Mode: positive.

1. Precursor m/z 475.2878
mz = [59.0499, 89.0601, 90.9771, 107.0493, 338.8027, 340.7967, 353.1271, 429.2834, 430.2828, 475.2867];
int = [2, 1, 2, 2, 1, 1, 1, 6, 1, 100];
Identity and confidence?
Precursor loses CH2O2 to 429.2834. By mass alone: 107.0493 C7H7O+, 89.0601 C4H9O2+. Possible markers: 89.0601 (polyethylene glycol unit). Retention time: 39.9 min.

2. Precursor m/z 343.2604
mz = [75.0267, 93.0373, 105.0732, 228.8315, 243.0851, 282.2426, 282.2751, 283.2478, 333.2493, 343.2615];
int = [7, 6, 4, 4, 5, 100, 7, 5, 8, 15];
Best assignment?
Best ion formula, uncertain: C18H35N2O4+. This scan alone may not settle the call. Retention time: 39.9 min.

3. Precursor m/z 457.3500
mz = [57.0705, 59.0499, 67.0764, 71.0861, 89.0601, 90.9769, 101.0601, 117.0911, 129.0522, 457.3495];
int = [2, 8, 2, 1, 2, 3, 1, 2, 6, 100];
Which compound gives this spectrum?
By mass alone: 117.0911 C6H13O2+, 101.0601 C5H9O2+, 89.0601 C4H9O2+, 71.0861 C5H11+, 57.0705 C4H9+. Possible markers: 89.0601 (polyethylene glycol unit). Retention time: 39.9 min.

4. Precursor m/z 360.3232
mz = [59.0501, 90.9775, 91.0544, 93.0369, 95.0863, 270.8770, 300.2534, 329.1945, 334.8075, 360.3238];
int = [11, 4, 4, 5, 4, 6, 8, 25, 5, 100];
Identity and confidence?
Ion formula C22H43NNaO+; adduct and structure open. This ion alone may not settle the call. Retention time: 39.9 min.

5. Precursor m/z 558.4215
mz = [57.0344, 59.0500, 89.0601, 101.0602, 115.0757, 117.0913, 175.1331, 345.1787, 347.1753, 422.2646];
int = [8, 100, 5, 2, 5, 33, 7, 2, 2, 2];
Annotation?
[M+NH4]+ of C27H56O10; best candidate, uncertain: PPG (9), CC(O)COC(C)COC(C)COC(C)COC(C)COC(C)COC(C)COC(C)COC(C)CO. Class: Organooxygen compounds. Retention time: 39.9 min.
Chance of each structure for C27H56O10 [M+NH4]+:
- PPG (9), CC(O)COC(C)COC(C)COC(C)COC(C)COC(C)COC(C)COC(C)COC(C)CO, p=0.58
- something else, p=0.42
Assigned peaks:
- 57.0344 C3H5O+
- 59.0500 C3H7O+
- 89.0601 C4H9O2+
- 115.0757 C6H11O2+
- 117.0913 C6H13O2+
- 175.1331 C9H19O3+

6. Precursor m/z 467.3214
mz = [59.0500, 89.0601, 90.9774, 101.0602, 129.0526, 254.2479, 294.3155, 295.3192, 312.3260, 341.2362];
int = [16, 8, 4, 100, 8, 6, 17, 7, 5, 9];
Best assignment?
Ion C23H47O9+, likely [M+H]+ of C23H46O9; structure open. Retention time: 39.9 min.
Chance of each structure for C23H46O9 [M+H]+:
- CC(=O)OC(C)COC(C)COC(C)COC(C)COC(C)COC(C)COC(C)CO (in silico), p=0.07
- CC(=O)OCC(C)OCC(C)OCC(C)OCC(C)OCC(C)OCC(C)OCC(C)O (in silico), p=0.03
- something else, p=0.90
Assigned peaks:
- 59.0500 C3H7O+
- 89.0601 C4H9O2+
- 101.0602 C5H9O2+

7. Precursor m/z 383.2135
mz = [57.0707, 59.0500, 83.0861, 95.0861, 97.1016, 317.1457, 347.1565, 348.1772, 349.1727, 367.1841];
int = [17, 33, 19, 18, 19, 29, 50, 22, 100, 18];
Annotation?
Precursor loses H2O + NH3 to 348.1772. By mass alone: 97.1016 C7H13+, 95.0861 C7H11+, 83.0861 C6H11+. Retention time: 40.0 min.

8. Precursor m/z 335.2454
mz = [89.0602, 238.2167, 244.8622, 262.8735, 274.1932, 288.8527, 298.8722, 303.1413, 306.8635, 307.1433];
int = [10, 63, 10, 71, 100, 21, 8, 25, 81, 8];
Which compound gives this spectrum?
By mass alone: 89.0602 C4H9O2+. Retention time: 40.0 min.

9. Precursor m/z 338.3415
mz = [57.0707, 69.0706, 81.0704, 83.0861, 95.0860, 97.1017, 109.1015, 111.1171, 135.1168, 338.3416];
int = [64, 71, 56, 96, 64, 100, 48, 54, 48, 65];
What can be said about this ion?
Ion C22H44NO+, likely [M+H]+ of C22H43NO; structure open. Class: Fatty Acyls. Retention time: 40.0 min.
Assigned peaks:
- 57.0707 C4H9+
- 69.0706 C5H9+
- 81.0704 C6H9+
- 83.0861 C6H11+
- 95.0860 C7H11+
- 97.1017 C7H13+
- 109.1015 C8H13+
- 111.1171 C8H15+
- 135.1168 C10H15+
- 338.3416 precursor

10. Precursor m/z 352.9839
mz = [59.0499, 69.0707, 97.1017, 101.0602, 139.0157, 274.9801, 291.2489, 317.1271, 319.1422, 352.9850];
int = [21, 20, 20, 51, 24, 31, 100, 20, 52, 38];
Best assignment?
By mass alone: 101.0602 C5H9O2+, 97.1017 C7H13+. Retention time: 40.0 min.

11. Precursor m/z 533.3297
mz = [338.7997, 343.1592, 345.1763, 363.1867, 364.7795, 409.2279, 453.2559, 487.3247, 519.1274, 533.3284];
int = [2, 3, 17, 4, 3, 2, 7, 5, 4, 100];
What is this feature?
No annotation. Retention time: 40.0 min.

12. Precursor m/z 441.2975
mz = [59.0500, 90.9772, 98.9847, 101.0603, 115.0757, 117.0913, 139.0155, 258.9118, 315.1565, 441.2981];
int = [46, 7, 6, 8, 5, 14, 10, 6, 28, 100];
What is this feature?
Tentatively Diisononyl phthalate, CC(C)CCCCCCOC(=O)c1ccccc1C(=O)OCCCCCCC(C)C or a related isomer (C26H42O4, [M+Na]+). Retention time: 40.0 min.
Chance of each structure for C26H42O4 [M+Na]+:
- Diisononyl phthalate, CC(C)CCCCCCOC(=O)c1ccccc1C(=O)OCCCCCCC(C)C, p=0.56
- Dinonyl phthalate, CCCCCCCCCOC(=O)c1ccccc1C(=O)OCCCCCCCCC, p=0.08
- Bis(3,5,5-trimethylhexyl) phthalate, CC(CCOC(=O)c1ccccc1C(=O)OCCC(C)CC(C)(C)C)CC(C)(C)C, p=0.07
- something else, p=0.29
Assigned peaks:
- 59.0500 C3H7O+
- 101.0603 C5H9O2+
- 115.0757 C6H11O2+
- 117.0913 C6H13O2+
- 441.2981 precursor

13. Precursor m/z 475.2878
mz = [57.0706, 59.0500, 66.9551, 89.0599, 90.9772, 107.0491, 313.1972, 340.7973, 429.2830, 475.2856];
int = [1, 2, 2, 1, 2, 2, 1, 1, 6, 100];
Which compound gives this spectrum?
Precursor loses CH2O2 to 429.2830. By mass alone: 107.0491 C7H7O+, 89.0599 C4H9O2+, 57.0706 C4H9+. Possible markers: 89.0599 (polyethylene glycol unit). Retention time: 40.0 min.

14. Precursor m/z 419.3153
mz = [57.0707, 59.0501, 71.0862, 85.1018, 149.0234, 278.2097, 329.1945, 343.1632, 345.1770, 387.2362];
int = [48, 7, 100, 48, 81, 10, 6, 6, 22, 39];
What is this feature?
By mass alone: 149.0234 C8H5O3+, 85.1018 C6H13+, 71.0862 C5H11+. Possible markers: 149.0234 (phthalate). Retention time: 40.0 min.

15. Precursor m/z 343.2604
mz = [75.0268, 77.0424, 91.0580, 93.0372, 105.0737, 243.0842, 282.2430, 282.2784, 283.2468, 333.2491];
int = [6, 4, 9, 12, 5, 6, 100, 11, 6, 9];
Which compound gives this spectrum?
Best ion formula, uncertain: C18H35N2O4+. Retention time: 40.0 min.
Assigned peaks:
- 282.2430 C17H32NO2+

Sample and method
Source: Bathymodiolus gladius
Instrument: Q Exactive
Preparation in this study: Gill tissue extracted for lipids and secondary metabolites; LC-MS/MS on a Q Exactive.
Material: gill tissue
Project: Bathymodiolus comp
